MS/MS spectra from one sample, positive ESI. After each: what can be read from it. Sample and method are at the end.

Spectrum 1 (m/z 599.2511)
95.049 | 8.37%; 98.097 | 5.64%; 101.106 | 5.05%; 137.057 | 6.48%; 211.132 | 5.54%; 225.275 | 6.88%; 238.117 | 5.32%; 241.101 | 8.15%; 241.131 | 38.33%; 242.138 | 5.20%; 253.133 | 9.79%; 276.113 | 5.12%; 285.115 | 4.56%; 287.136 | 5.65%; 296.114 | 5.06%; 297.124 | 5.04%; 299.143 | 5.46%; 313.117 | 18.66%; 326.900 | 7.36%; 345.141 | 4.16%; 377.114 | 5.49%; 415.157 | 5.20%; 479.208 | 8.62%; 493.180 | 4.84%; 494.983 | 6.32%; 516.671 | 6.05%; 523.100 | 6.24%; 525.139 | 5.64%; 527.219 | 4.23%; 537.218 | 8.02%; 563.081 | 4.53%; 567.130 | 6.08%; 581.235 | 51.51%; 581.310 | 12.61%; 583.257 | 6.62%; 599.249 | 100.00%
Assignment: Best ion formula, uncertain: C33H35N4O7+. This spectrum alone may not be enough to confirm it.

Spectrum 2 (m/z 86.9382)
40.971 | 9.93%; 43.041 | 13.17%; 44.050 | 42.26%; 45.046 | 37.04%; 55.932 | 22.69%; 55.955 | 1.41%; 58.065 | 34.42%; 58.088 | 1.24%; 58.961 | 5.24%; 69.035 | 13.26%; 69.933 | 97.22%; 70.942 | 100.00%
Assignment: Unknown.

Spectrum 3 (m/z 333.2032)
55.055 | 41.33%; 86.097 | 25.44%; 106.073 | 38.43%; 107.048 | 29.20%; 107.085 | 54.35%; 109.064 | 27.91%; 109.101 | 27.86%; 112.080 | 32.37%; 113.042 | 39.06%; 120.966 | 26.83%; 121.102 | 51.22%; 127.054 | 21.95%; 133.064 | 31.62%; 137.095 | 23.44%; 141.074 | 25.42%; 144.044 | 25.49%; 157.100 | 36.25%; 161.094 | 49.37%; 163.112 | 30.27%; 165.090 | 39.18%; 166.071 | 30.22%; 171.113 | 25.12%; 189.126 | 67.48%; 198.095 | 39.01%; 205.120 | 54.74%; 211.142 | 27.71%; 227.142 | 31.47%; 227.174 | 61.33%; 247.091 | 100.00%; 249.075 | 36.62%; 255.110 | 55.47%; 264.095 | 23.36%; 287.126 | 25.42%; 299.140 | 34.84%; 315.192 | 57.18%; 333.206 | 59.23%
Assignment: Losses from the precursor: H2O to 315.192. By mass alone: 171.113 C8H15N2O2+, 163.112 C11H15O+, 127.054 C10H7+, 109.101 C8H13+, 86.097 C5H12N+. Often a marker: 86.097 (leucine or isoleucine immonium); isomers are possible.

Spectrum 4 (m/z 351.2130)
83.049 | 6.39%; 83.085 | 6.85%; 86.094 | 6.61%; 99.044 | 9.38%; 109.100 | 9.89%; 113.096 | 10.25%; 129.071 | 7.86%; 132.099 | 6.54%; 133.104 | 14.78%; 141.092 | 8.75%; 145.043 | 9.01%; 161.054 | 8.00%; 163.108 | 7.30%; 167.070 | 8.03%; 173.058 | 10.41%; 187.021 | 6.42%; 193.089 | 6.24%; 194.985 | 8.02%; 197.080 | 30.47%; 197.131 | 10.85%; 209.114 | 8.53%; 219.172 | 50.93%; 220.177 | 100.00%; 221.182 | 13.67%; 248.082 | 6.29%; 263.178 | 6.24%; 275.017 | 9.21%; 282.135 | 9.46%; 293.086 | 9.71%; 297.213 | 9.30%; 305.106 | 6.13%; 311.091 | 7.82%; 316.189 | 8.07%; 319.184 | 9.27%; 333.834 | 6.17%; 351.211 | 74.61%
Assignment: By mass alone: 163.108 C6H15N2O3+, 83.085 C6H11+, 83.049 C5H7O+.

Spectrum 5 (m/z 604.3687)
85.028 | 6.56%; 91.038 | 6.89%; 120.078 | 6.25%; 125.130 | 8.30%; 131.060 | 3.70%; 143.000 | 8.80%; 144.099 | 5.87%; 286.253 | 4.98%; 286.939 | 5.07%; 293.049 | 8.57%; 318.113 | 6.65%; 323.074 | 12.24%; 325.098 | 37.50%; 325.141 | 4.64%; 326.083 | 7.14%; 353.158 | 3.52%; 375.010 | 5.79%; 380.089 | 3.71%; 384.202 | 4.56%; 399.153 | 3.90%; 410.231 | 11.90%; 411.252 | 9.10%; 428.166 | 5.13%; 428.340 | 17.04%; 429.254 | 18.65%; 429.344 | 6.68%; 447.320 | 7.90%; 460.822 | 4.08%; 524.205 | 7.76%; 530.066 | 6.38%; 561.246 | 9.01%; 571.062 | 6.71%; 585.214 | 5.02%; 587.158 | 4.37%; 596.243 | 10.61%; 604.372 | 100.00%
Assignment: By mass alone: 131.060 C8H7N2+, 85.028 C4H5O2+.

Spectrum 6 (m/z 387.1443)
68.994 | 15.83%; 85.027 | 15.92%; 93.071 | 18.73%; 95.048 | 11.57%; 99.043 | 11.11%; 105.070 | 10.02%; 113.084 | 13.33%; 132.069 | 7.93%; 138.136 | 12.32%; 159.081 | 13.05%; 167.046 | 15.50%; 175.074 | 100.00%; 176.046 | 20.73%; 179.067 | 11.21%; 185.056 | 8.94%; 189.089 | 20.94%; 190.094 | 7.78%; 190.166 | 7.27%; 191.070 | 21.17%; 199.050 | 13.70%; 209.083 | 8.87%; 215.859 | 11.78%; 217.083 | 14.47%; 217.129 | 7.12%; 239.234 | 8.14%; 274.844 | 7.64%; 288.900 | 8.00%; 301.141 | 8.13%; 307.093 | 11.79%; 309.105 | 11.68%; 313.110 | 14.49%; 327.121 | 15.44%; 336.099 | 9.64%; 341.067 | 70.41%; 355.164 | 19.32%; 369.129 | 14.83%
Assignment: Best ion formula, uncertain: C21H23O7+. A better scan would help confirm this.

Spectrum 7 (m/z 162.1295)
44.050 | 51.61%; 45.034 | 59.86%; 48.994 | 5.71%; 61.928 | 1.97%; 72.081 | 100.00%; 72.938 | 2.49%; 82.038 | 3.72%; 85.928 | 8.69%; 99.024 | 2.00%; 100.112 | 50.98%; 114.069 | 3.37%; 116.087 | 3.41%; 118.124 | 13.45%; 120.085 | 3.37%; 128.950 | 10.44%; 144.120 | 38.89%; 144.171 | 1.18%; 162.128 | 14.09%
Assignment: By mass alone: 100.112 C6H14N+, 72.081 C4H10N+.

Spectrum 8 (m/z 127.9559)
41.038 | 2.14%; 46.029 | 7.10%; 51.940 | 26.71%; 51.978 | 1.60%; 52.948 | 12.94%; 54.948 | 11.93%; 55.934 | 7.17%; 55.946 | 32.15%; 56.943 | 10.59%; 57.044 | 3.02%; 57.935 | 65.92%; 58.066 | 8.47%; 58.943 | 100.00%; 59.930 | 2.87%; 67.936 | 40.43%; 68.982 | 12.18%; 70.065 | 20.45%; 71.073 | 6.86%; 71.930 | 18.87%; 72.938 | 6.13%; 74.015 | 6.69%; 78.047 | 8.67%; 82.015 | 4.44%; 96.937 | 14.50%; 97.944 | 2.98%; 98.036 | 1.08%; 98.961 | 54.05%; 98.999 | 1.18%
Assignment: Likely inorganic or metal-containing ion.

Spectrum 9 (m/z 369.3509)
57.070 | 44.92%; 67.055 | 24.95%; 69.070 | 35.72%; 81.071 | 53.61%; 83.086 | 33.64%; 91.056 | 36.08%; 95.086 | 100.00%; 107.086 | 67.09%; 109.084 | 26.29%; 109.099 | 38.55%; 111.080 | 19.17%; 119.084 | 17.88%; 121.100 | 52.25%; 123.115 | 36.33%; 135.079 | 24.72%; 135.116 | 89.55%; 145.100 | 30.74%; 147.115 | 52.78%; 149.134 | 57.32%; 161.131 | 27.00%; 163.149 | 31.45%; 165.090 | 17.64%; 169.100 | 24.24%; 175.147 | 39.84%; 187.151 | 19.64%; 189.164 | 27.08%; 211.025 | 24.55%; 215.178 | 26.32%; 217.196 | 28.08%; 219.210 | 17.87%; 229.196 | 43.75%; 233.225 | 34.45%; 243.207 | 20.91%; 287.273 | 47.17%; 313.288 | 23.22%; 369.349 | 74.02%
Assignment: Best ion formula, uncertain: C27H45+.

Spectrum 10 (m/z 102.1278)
43.018 | 4.90%; 44.050 | 41.16% [C2H6N+ (loss of C4H10)]; 46.029 | 15.58%; 46.065 | 28.74% [C2H8N+ (loss of C4H8)]; 56.048 | 1.12%; 56.936 | 3.43%; 57.070 | 16.87% [C4H9+ (loss of C2H7N)]; 57.934 | 23.60%; 58.065 | 100.00% [C3H8N+ (loss of C3H8)]; 70.939 | 4.50%; 71.954 | 31.30%; 71.977 | 3.24%; 72.936 | 17.25%; 73.937 | 63.92%; 74.096 | 30.18% [C4H12N+ (loss of C2H4)]; 91.055 | 7.41%; 102.126 | 42.70%
Assignment: [M+H]+ of C6H15N; best candidate, uncertain: Triethylamine, CCN(CC)CC.
Structure candidates for C6H15N [M+H]+, most likely first: Triethylamine, CCN(CC)CC, p=0.59; other, p=0.41

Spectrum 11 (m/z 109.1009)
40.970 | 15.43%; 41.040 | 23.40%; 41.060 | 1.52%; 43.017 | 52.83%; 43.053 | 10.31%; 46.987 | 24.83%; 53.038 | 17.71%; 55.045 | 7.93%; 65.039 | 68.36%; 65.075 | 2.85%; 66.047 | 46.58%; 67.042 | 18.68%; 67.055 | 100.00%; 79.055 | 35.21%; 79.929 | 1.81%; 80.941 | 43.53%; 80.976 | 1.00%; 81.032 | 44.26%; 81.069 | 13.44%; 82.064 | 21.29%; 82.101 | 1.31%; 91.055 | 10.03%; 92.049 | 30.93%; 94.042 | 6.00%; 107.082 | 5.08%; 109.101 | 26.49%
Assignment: Best ion formula, uncertain: C8H13+. This spectrum alone may not be enough to confirm it.

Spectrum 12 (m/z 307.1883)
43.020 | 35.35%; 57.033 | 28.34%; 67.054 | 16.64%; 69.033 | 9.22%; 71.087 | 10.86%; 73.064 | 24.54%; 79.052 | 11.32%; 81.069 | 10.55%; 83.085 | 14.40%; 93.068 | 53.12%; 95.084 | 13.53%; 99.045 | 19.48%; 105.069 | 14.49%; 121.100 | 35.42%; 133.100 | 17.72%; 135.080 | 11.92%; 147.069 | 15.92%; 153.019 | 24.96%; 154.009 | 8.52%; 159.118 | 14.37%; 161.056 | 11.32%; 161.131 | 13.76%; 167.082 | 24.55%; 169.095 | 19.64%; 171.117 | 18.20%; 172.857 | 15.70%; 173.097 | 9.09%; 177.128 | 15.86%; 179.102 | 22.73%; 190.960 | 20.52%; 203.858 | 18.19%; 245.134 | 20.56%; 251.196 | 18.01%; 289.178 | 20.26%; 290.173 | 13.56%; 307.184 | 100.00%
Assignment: Losses from the precursor: H2O to 289.178, C6H10O4 to 161.131. By mass alone: 135.080 C9H11O+, 83.085 C6H11+, 69.033 C4H5O+, 57.033 C3H5O+.

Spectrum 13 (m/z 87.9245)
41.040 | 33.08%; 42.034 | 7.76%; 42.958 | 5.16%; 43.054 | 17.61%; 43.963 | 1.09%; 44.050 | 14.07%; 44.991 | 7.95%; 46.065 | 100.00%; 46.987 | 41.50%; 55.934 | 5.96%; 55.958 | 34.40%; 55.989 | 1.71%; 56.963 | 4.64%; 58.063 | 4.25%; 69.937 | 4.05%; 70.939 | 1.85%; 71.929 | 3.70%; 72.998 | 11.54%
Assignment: Not annotated.

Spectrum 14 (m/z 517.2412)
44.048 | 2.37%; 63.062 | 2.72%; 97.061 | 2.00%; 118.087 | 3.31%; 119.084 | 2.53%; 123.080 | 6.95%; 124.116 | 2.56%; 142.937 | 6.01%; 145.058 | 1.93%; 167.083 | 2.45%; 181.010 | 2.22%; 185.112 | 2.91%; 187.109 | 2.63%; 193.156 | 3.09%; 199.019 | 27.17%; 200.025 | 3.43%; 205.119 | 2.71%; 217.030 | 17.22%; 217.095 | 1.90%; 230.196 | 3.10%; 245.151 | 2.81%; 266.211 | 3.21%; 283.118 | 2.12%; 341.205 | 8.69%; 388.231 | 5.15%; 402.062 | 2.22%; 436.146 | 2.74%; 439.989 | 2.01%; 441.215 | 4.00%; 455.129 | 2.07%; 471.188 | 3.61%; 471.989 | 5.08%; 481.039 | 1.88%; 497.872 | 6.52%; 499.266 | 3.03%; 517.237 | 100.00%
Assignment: Best ion formula, uncertain: C26H38NaO9+. A better scan would help confirm this.

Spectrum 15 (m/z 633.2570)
62.980 | 5.26%; 95.047 | 6.04%; 115.960 | 12.92%; 209.074 | 5.26%; 216.120 | 4.44%; 255.107 | 5.79% [C9H19O8+]; 273.084 | 4.68%; 299.097 | 9.55% [C11H15N4O6+]; 299.136 | 99.90% [C14H21NO6+•]; 300.143 | 12.94% [C14H22NO6+]; 301.115 | 17.15% [C13H19NO7+•]; 301.138 | 12.20%; 303.131 | 10.60% [C13H21NO7+•]; 308.120 | 8.18%; 335.118 | 8.67% [C23H15N2O+]; 337.113 | 5.94% [C14H17N4O6+]; 348.140 | 26.93% [C13H22N3O8+]; 348.284 | 4.65%; 377.113 | 7.14% [C21H17N2O5+]; 390.024 | 7.22%; 411.156 | 9.42%; 427.148 | 17.27% [C22H23N2O7+]; 429.166 | 10.18% [C25H23N3O4+•]; 457.287 | 8.55%; 460.483 | 6.05%; 482.132 | 11.52% [C24H22N2O9+•]; 508.231 | 6.22%; 538.634 | 6.13%; 539.562 | 5.40%; 556.227 | 6.98% [C28H34N3O9+ (loss of C5H3N)]; 597.229 | 5.48%; 601.226 | 10.76%; 614.842 | 4.58%; 615.232 | 6.67%; 616.226 | 9.16% [C33H34N3O9+ (loss of NH3)]; 633.254 | 100.00% [C33H37N4O9+ precursor]
Assignment: Best ion formula, uncertain: C33H37N4O9+. This spectrum alone may not be enough to confirm it.

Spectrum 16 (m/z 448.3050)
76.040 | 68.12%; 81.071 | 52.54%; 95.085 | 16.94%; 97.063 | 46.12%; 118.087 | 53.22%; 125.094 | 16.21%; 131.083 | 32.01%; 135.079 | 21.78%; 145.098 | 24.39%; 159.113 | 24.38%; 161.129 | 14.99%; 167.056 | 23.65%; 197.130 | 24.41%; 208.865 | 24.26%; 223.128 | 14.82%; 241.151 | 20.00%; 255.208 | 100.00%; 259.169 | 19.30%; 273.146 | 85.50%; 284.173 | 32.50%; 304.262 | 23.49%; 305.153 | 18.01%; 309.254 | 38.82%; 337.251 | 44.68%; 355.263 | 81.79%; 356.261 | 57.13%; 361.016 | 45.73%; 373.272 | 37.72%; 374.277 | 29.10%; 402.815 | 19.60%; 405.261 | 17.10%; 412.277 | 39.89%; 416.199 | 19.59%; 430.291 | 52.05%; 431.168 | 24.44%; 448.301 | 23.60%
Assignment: Best ion formula, uncertain: C26H42NO5+.

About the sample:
Source: Homo sapiens
Instrument: 6545 Q-TOF LC/MS
Project: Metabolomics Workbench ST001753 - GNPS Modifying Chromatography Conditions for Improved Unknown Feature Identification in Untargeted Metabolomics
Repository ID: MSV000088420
